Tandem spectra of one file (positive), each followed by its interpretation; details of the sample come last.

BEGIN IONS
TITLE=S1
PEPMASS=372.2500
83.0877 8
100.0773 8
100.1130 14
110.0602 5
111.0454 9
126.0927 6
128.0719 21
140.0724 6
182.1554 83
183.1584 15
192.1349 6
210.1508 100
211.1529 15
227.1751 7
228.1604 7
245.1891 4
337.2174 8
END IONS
Ion formula probably C18H34N3O5+. Observed at 3.0 min.
Peak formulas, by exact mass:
- 100.0773: C5H10NO+
- 100.1130: C6H14N+
- 110.0602: C6H8NO+
- 111.0454: C6H7O2+
- 126.0927: C7H12NO+
- 128.0719: C6H10NO2+
- 140.0724: C7H10NO2+
- 182.1554: C11H20NO+ (C7H14N2O4 lost)
- 192.1349: C7H18N3O3+ (C11H16O2 lost)
- 210.1508: C12H20NO2+ (C6H14N2O3 lost)
- 227.1751: C12H23N2O2+ (C6H11NO3 lost)
- 228.1604: C12H22NO3+ (C6H12N2O2 lost)
- 245.1891: C12H25N2O3+ (C6H9NO2 lost)
- 337.2174: C18H29N2O4+ (H2O + NH3 lost)
Chance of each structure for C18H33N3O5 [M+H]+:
- NC(=O)CCCCC(=O)NCCCCCCNC(=O)CCCCC(=O)O (in silico), p=14%
- other, p=86%

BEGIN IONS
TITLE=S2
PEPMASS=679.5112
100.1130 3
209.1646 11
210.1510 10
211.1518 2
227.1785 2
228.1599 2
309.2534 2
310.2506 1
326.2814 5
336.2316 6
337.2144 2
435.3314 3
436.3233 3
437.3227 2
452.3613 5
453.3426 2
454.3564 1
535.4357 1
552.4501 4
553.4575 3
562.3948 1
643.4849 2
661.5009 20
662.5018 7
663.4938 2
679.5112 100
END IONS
Tentatively O=C1CCCCC(=O)NCCCCCCNC(=O)CCCCC(=O)NCCCCCCNC(=O)CCCCC(=O)NCCCCCCN1 (C36H66N6O6, [M+H]+). Observed at 3.8 min.
Peak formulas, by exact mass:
- 100.1130: C6H14N+
- 210.1510: C12H20NO2+
- 227.1785: C12H23N2O2+
- 310.2506: C17H32N3O2+
- 326.2814: C18H36N3O2+
- 435.3314: C19H43N6O5+
- 436.3233: C24H42N3O4+
- 452.3613: C24H46N5O3+
- 453.3426: C19H45N6O6+
- 454.3564: C26H48NO5+
- 552.4501: C30H58N5O4+ (C6H9NO2 lost)
- 553.4575: C32H61N2O5+ (C4H6N4O lost)
- 661.5009: C36H65N6O5+ (H2O lost)
- 679.5112: C36H67N6O6+ (precursor)
Chance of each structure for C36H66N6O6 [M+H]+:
- O=C1CCCCC(=O)NCCCCCCNC(=O)CCCCC(=O)NCCCCCCNC(=O)CCCCC(=O)NCCCCCCN1, p=58%
- other, p=42%

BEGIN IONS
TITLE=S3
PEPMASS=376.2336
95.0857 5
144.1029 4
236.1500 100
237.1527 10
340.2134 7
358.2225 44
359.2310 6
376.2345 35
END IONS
Tentatively the lipid LDGTS 8:1;O (C18H33NO7, [M+H]+). Observed at 2.7 min.
Peak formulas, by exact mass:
- 95.0857: C7H11+
- 144.1029: C7H14NO2+
- 236.1500: C10H22NO5+ (C8H12O2 lost)
- 340.2134: C18H30NO5+ (2 H2O lost)
- 358.2225: C18H32NO6+ (H2O lost)
- 376.2345: C18H34NO7+ (precursor)

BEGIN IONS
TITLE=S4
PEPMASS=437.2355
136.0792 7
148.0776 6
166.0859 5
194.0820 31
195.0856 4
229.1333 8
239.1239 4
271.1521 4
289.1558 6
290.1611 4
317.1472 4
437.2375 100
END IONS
Composition C18H38NaO10+; not identified further. Another ion of the same compound would help confirm this. Observed at 3.0 min.

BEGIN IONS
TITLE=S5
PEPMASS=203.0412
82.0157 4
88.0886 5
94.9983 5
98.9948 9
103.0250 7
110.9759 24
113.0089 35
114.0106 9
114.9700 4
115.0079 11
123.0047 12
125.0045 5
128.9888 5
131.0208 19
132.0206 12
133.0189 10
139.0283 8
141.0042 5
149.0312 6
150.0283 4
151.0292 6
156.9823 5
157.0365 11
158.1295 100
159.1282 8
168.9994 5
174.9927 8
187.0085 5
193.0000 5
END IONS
Losses from the precursor: CH2O2 to 157.0365. Formula: undetermined. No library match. Observed at 0.4 min.

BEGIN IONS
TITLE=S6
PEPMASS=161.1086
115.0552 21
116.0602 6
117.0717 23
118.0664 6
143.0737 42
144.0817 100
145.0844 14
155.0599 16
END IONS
[M+H]+ of C10H12N2, probably Tryptamine, NCCc1c[nH]c2ccccc12. Observed at 1.2 min.
Peak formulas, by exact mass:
- 115.0552: C9H7+ (CH6N2 lost)
- 117.0717: C9H9+ (CH4N2 lost)
- 118.0664: C8H8N+ (C2H5N lost)
- 144.0817: C10H10N+ (NH3 lost)
Chance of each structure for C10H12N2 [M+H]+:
- Tryptamine, NCCc1c[nH]c2ccccc12, p=83%
- other, p=17%

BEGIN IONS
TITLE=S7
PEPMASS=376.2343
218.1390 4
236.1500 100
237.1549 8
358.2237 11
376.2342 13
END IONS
Tentatively the lipid LDGTS 8:1;O (C18H33NO7, [M+H]+). Observed at 2.6 min.
Peak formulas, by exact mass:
- 218.1390: C10H20NO4+ (C8H14O3 lost)
- 236.1500: C10H22NO5+ (C8H12O2 lost)
- 358.2237: C18H32NO6+ (H2O lost)
- 376.2342: C18H34NO7+ (precursor)

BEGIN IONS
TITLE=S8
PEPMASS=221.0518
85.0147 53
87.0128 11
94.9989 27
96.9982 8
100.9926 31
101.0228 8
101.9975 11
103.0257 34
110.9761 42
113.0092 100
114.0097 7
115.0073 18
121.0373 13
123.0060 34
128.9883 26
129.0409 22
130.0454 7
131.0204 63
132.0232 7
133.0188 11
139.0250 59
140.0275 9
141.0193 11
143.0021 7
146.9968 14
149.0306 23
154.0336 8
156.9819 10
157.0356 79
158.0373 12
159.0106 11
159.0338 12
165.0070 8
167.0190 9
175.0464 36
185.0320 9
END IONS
Losses from the precursor: CH2O2 to 175.0464, CH2O2 + H2O to 157.0356. Formula: undetermined. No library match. Observed at 0.3 min.

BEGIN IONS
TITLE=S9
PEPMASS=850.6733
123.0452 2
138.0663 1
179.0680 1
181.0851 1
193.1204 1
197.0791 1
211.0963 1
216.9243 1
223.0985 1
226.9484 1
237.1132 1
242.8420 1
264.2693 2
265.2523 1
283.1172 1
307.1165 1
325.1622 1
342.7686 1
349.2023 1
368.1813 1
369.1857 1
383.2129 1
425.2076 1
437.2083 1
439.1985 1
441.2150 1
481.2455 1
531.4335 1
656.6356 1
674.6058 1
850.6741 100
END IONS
Probably HexCer 42:1;O3, C48H93NO9, as [M+Na]+. Another ion of the same compound would help confirm this. Observed at 9.5 min.
Peak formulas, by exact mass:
- 123.0452: C7H7O2+
- 179.0680: C8H12NaO3+
- 181.0851: C8H14NaO3+
- 193.1204: C10H18NaO2+
- 197.0791: C8H14NaO4+
- 223.0985: C12H15O4+
- 531.4335: C30H59O7+
- 674.6058: C41H81NNaO4+ (C7H12O5 lost)
- 850.6741: C48H93NNaO9+ (precursor)

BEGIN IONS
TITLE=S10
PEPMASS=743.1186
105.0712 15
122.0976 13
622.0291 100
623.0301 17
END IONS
By mass alone: 122.0976 C8H12N+, 105.0712 C8H9+. Formula: undetermined. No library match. Observed at 0.7 min.

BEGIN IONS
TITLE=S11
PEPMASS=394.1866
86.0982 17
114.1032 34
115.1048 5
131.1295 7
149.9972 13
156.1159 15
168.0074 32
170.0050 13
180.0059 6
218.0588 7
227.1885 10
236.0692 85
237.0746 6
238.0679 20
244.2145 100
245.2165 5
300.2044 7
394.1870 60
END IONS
By mass alone: 131.1295 C5H15N4+, 86.0982 C5H12N+. Often a marker: 86.0982 (leucine or isoleucine immonium); isomers are possible. Formula: undetermined. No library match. Observed at 2.4 min.

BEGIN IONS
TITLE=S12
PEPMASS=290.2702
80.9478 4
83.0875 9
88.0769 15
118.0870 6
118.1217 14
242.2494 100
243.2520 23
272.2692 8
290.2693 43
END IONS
Ion C16H36NO3+, likely [M+H]+ of C16H35NO3; structure open. Observed at 5.3 min.
Peak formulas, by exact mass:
- 83.0875: C6H11+
- 88.0769: C4H10NO+
- 118.0870: C5H12NO2+ (C11H24O lost)
- 242.2494: C15H32NO+ (CH4O2 lost)
- 290.2693: C16H36NO3+ (precursor)
Chance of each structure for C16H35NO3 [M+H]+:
- N,N-bis(2-hydroxyethyl)dodecan-1-amine oxide, CCCCCCCCCCCC[N+]([O-])(CCO)CCO, p=46%
- other, p=54%

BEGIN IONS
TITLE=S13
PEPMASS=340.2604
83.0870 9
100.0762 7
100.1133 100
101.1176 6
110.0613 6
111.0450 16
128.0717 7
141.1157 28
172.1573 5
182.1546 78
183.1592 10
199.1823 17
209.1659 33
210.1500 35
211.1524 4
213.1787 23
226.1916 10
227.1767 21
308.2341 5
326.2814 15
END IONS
Ion formula probably C18H34N3O3+. Observed at 3.8 min.
Peak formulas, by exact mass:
- 83.0870: C6H11+
- 100.0762: C5H10NO+
- 100.1133: C6H14N+
- 110.0613: C6H8NO+
- 111.0450: C6H7O2+
- 128.0717: C6H10NO2+
- 182.1546: C11H20NO+ (C7H14N2O2 lost)
- 199.1823: C11H23N2O+ (C7H11NO2 lost)
- 209.1659: C12H21N2O+ (C6H13NO2 lost)
- 210.1500: C12H20NO2+ (C6H14N2O lost)
- 226.1916: C12H24N3O+ (C6H10O2 lost)
- 227.1767: C12H23N2O2+ (C6H11NO lost)
- 308.2341: C17H30N3O2+ (CH4O lost)
Chance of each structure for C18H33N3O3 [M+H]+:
- O=C1CCCCCNC(=O)CCCCC(=O)NCCCCCCN1 (in silico), p=23%
- other, p=77%

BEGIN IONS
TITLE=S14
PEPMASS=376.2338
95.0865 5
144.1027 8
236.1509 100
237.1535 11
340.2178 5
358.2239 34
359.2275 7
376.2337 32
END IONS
Tentatively the lipid LDGTS 8:1;O (C18H33NO7, [M+H]+). Observed at 2.7 min.
Peak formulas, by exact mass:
- 95.0865: C7H11+
- 144.1027: C7H14NO2+
- 236.1509: C10H22NO5+ (C8H12O2 lost)
- 358.2239: C18H32NO6+ (H2O lost)
- 376.2337: C18H34NO7+ (precursor)

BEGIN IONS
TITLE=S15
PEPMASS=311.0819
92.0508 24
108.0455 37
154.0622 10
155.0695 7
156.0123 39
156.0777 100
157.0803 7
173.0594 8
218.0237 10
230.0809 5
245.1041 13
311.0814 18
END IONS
[M+H]+ of C12H14N4O4S, probably Sulfadimethoxine, COc1cc(NS(=O)(=O)c2ccc(N)cc2)nc(OC)n1. Likely class: Benzene and substituted derivatives. Observed at 3.9 min.
Peak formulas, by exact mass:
- 92.0508: C6H6N+ (piece *c1ccc(N)cc1)
- 108.0455: C6H6NO+
- 154.0622: C6H8N3O2+ (piece *Nc1cc(OC)nc(OC)n1)
- 156.0123: C6H6NO2S+ (piece *S(=O)(=O)c1ccc(N)cc1)
- 156.0777: C6H10N3O2+ (piece *Nc1cc(OC)nc(OC)n1)
- 218.0237: C6H8N3O4S+ (piece *S(=O)(=O)Nc1cc(OC)nc(OC)n1)
- 245.1041: C12H13N4O2+ (H2O2S lost)
- 311.0814: C12H15N4O4S+ (precursor)
Chance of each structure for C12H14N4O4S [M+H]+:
- Sulfadimethoxine, COc1cc(NS(=O)(=O)c2ccc(N)cc2)nc(OC)n1, p=79%
- sulphamoprine, COc1cc(OC)nc(NS(=O)(=O)c2ccc(N)cc2)n1, p=9%
- Sulfadoxine, COc1ncnc(NS(=O)(=O)c2ccc(N)cc2)c1OC, p=5%
- other, p=7%

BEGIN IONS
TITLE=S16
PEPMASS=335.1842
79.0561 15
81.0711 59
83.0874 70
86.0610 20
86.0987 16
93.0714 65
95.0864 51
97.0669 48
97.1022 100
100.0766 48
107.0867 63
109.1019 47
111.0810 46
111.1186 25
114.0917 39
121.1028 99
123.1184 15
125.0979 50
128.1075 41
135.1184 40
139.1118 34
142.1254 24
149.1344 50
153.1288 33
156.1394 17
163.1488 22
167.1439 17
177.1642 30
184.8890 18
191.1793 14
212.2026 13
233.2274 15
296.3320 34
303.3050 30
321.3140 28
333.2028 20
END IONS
By mass alone: 149.1344 C11H17+, 135.1184 C10H15+, 123.1184 C9H15+, 121.1028 C9H13+, 111.1186 C8H15+, 109.1019 C8H13+, 107.0867 C8H11+, 97.1022 C7H13+, 97.0669 C6H9O+, 95.0864 C7H11+, 93.0714 C7H9+, 86.0610 C4H8NO+, 83.0874 C6H11+, 81.0711 C6H9+, 79.0561 C6H7+. Formula: undetermined. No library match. Observed at 9.4 min.

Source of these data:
Source given for the study: fish gut microbiome
MS platform: maXis
Study design: Gut microbiome cultures from fish were grown with seaweed and sampled at different times. The design compares early and late time points within experiments E3, E5 and E6, with extraction and resuspension blanks and a standard mix.
Method: maXis LC-MS/MS
Material: gut microbiome culture with seaweed
Data set: Seaweed Digestion Cultures
Keywords: fish, seaweed, metabolomics
Repository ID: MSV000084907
